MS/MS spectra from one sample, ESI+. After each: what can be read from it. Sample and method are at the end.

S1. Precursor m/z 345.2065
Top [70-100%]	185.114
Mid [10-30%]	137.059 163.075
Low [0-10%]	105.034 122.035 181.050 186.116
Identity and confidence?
Best ion formula, uncertain: C21H29O4+. Another ion of the same compound would help confirm this. It comes off at 2.9 min.
Peak formulas, by exact mass: 185.114 = C10H17O3+ | 181.050 = C9H9O4+ | 163.075 = C10H11O2+ | 137.059 = C8H9O2+ | 105.034 = C7H5O+

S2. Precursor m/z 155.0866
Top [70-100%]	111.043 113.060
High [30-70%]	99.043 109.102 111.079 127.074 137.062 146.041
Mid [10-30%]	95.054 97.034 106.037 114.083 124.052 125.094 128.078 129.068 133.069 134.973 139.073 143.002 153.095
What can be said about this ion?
Best ion formula, uncertain: C12H11+. May be an in-source fragment. It comes off at 2.7 min.

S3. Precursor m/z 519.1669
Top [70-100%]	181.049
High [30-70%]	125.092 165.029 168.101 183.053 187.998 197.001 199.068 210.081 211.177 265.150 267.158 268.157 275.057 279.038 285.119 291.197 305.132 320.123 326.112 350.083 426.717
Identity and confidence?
Best ion formula, uncertain: C20H32NaO14+. Another ion of the same compound would help confirm this. It comes off at 2.9 min.
Peak formulas, by exact mass: 305.132 = C15H22NaO5+ | 285.119 = C10H21O9+ | 275.057 = C7H15O11+ | 267.158 = C15H23O4+ | 181.049 = C9H9O4+ | 125.092 = C6H14NaO+

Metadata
Source: Homo sapiens
Instrument: maXis
Sample: material: skin swab
Project: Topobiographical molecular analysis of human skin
